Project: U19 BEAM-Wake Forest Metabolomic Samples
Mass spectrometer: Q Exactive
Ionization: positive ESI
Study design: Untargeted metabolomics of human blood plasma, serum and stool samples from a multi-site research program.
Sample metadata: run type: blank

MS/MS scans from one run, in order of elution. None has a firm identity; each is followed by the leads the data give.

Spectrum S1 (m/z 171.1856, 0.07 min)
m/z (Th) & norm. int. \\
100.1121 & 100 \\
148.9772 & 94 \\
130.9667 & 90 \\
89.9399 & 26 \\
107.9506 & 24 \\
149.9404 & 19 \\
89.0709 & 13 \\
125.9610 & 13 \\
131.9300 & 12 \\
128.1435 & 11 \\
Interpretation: Composition C10H23N2+; not identified further. A better scan would help confirm this. Much of the strong signal is not assigned to this ion.

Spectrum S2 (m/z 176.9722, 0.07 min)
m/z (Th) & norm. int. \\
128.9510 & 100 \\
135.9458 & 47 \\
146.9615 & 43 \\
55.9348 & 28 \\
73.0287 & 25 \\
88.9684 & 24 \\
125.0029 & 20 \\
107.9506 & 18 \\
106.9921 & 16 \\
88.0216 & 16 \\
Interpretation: Likely inorganic or metal-containing ion.

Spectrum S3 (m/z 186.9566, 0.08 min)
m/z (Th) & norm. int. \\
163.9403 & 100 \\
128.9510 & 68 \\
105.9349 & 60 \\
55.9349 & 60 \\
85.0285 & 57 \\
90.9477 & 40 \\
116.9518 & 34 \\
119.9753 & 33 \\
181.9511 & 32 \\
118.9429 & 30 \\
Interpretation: Likely inorganic or metal-containing ion.

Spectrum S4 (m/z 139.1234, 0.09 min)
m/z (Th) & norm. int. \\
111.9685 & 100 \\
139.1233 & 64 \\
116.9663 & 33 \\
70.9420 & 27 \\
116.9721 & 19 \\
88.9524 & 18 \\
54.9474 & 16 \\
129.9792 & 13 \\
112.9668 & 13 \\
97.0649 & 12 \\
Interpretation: Ion formula probably C8H15N2+. The call may need more than this one scan. Much of the strong signal is not assigned to this ion.

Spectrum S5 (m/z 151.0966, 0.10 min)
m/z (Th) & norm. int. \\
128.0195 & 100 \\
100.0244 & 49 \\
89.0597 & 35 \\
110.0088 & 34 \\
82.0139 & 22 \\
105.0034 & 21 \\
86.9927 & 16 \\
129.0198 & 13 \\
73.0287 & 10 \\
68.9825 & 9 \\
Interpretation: Ion C6H15O4+, likely [M+H]+ of C6H14O4; structure open. Much of the strong signal is not assigned to this ion.

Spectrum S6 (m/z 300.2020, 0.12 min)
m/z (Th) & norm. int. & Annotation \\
89.0597 & 100 & C4H9O2+ \\
133.0863 & 44 & C6H13O3+ \\
283.1754 & 23 & C12H27O7+ (NH3 lost) \\
164.9207 & 21 &  \\
177.1124 & 14 &  \\
69.0702 & 9 & C5H9+ \\
57.0704 & 9 & C4H9+ \\
83.0856 & 8 & C6H11+ \\
284.1779 & 7 &  \\
97.1014 & 7 & C7H13+ \\
Interpretation: [M+NH4]+ of C12H26O7; best candidate, uncertain: Hexaethylene glycol, OCCOCCOCCOCCOCCOCCO. Class: Organooxygen compounds.
Possible structures for C12H26O7 [M+NH4]+ (probability): Hexaethylene glycol, OCCOCCOCCOCCOCCOCCO, p=0.66; none of these, p=0.34

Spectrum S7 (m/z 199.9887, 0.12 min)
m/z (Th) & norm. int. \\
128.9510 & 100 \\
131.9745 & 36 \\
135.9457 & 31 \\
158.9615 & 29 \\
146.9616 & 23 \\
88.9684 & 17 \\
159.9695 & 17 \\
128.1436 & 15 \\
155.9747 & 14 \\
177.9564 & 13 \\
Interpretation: Likely inorganic or metal-containing ion.

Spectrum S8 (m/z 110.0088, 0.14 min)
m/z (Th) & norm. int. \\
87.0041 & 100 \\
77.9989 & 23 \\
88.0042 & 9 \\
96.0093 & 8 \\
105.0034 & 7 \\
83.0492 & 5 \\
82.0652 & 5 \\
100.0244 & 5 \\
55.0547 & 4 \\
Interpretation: Reads as magnesium adduct ion (MgC3H4NO2+).

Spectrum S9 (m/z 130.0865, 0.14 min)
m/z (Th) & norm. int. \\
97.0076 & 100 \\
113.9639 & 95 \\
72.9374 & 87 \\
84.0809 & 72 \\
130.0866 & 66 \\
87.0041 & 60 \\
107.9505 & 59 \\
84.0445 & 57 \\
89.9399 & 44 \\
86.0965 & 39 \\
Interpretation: Ion C6H12NO2+, likely [M+H]+ of C6H11NO2; structure open. Much of the strong signal is not assigned to this ion.

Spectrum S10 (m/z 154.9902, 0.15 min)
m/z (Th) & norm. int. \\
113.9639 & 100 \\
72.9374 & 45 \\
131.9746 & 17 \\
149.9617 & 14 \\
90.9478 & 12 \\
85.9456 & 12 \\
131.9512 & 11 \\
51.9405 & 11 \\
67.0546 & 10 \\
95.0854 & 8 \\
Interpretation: Likely inorganic or metal-containing ion.

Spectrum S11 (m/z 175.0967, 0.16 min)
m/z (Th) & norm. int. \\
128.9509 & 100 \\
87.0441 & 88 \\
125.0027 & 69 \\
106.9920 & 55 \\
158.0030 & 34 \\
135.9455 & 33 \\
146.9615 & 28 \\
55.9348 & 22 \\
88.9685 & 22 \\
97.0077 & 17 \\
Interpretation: Ion formula probably C8H15O4+. The call may need more than this one scan. Much of the strong signal is not assigned to this ion.

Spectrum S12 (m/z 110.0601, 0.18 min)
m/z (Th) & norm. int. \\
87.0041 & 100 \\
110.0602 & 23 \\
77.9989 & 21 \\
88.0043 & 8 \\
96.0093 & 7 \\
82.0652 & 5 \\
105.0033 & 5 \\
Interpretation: Ion formula probably C6H8NO+. Much of the strong signal is not assigned to this ion.

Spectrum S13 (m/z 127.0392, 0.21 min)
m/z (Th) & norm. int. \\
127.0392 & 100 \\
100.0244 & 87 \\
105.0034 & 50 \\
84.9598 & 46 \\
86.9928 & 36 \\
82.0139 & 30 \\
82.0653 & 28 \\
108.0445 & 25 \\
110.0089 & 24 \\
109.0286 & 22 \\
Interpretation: Composition C6H7O3+; not identified further. A better scan would help confirm this. Much of the strong signal is not assigned to this ion.

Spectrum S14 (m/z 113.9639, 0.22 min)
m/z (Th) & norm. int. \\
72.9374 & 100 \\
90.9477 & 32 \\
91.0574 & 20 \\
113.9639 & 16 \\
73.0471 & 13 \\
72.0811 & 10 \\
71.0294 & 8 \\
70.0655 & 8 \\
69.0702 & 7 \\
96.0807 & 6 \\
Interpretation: Reads as iron adduct ion (FeC2H4NO+).

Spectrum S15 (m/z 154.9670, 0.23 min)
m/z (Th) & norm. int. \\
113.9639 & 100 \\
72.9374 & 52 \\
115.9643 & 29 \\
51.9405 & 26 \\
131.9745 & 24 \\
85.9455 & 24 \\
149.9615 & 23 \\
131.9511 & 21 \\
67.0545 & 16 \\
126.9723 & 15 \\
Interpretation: Likely inorganic or metal-containing ion.

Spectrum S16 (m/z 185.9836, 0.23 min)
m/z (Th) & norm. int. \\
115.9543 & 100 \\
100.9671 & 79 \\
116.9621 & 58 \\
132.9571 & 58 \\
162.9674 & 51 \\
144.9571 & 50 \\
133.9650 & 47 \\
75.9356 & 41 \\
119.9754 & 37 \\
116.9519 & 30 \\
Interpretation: Likely inorganic or metal-containing ion.

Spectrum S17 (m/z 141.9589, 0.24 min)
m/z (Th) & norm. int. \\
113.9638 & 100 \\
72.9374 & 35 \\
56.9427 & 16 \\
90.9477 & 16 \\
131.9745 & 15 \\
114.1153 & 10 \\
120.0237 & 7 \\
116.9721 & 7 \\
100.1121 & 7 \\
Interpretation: Likely inorganic or metal-containing ion.

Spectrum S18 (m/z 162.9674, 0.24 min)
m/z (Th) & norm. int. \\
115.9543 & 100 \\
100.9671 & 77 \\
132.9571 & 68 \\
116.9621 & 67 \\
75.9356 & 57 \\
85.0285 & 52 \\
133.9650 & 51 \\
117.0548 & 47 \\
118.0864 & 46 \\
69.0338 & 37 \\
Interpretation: Likely inorganic or metal-containing ion.

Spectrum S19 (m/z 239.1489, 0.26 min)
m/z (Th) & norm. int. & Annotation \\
89.0597 & 100 & C4H9O2+ \\
133.0862 & 51 & C6H13O3+ \\
195.1233 & 24 & C8H19O5+ (C2H4O lost) \\
73.0287 & 24 & C3H5O2+ \\
105.0336 & 14 & C7H5O+ \\
163.0755 & 14 &  \\
90.9767 & 10 &  \\
151.0968 & 8 & C6H15O4+ (C4H8O2 lost) \\
239.1491 & 7 & C10H23O6+ (precursor) \\
177.1125 & 6 & C8H17O4+ (C2H6O2 lost) \\
Interpretation: [M+H]+ of C10H22O6; best candidate, uncertain: pentaethylene glycol, OCCOCCOCCOCCOCCO. Class: Organooxygen compounds.
Possible structures for C10H22O6 [M+H]+ (probability): pentaethylene glycol, OCCOCCOCCOCCOCCO, p=0.60; none of these, p=0.40

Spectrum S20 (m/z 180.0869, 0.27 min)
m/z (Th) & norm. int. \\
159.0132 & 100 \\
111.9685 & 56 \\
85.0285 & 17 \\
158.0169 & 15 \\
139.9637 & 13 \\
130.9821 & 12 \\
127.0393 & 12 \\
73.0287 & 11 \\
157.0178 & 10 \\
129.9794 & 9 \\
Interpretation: Ion C6H14NO5+, likely [M+NH4]+ of C6H10O5; structure open. Much of the strong signal is not assigned to this ion.

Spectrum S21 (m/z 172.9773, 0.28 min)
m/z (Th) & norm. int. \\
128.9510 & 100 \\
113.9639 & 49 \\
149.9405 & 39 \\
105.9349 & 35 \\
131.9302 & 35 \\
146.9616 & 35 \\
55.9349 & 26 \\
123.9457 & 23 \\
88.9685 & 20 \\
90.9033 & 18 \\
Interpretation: Likely inorganic or metal-containing ion.

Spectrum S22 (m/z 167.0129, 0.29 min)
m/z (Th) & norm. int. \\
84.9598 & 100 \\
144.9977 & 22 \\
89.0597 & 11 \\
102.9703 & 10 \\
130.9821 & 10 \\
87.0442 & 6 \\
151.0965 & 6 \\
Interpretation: Likely inorganic or metal-containing ion.

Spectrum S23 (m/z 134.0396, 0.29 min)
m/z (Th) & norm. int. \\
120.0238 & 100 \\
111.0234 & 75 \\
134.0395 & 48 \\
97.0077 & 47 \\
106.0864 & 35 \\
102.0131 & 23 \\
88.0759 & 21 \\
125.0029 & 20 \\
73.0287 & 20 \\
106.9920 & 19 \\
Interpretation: Neutral losses: CH4O to 102.0131. By mass alone: 73.0287 C3H5O2+.

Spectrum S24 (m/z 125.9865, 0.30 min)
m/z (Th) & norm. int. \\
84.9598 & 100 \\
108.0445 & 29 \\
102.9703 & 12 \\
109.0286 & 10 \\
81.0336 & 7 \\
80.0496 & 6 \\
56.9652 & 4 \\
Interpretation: Reads as calcium adduct ion (CaC3H4NO2+).

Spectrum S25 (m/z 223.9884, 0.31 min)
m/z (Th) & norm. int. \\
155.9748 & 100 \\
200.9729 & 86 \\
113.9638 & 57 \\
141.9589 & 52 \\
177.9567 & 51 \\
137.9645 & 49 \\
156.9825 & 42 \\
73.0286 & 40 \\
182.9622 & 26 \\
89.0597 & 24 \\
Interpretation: Likely inorganic or metal-containing ion. A better scan would help confirm this.

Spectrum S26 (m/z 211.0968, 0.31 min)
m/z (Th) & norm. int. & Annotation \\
149.0598 & 100 & C9H9O2+ (C2H6O2 lost) \\
105.0337 & 62 & C7H5O+ \\
87.0441 & 16 & C4H7O2+ \\
89.0597 & 14 & C4H9O2+ \\
195.1231 & 11 &  \\
133.0862 & 8 &  \\
88.0757 & 7 &  \\
150.0632 & 7 &  \\
113.9638 & 7 &  \\
86.0964 & 5 &  \\
Interpretation: Tentatively 2-(2-Hydroxyethoxy)ethyl benzoate, O=C(OCCOCCO)c1ccccc1 or a related isomer (C11H14O4, [M+H]+). Class: Benzene and substituted derivatives.
Possible structures for C11H14O4 [M+H]+ (probability): 2-(2-Hydroxyethoxy)ethyl benzoate, O=C(OCCOCCO)c1ccccc1, p=0.43; none of these, p=0.57

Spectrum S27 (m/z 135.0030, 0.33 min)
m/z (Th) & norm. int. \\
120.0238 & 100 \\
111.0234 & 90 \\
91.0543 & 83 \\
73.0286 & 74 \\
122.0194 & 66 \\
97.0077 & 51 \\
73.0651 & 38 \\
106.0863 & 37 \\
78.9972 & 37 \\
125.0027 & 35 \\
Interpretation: No confident match or formula.

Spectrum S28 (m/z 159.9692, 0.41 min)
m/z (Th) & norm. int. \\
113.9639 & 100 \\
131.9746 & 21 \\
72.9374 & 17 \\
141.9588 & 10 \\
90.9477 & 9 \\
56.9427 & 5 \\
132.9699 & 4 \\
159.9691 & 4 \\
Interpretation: Likely inorganic or metal-containing ion.

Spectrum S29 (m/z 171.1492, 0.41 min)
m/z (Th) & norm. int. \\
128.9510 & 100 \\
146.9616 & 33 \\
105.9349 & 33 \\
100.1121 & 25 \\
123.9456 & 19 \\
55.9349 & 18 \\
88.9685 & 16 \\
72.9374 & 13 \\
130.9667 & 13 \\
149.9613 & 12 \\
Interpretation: Ion formula probably C9H19N2O+. Much of the strong signal is not assigned to this ion.

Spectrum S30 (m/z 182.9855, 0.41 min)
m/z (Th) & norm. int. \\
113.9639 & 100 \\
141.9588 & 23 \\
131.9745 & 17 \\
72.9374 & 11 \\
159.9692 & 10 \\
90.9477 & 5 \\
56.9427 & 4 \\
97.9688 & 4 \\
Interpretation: Likely inorganic or metal-containing ion.

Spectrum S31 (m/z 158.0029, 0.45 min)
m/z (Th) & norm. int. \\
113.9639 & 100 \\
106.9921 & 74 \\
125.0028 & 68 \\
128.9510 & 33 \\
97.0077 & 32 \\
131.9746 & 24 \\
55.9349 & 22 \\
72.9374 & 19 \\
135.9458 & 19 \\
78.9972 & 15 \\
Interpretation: Reads as iron adduct ion (FeC5H10O2+).

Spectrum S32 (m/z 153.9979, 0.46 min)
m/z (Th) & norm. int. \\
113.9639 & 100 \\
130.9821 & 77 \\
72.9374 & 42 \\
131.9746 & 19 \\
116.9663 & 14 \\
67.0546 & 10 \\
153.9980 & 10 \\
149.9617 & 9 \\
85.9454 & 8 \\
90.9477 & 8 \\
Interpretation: Likely inorganic or metal-containing ion.

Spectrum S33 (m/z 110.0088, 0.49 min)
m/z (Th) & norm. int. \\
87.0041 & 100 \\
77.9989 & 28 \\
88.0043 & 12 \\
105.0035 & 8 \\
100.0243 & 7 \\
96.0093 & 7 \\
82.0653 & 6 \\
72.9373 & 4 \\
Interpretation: Reads as magnesium adduct ion (MgC3H4NO2+).

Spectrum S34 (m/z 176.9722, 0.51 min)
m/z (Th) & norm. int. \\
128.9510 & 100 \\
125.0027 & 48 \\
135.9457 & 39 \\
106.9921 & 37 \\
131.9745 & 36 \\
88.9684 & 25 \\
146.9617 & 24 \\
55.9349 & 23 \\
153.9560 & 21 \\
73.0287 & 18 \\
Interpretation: Likely inorganic or metal-containing ion.
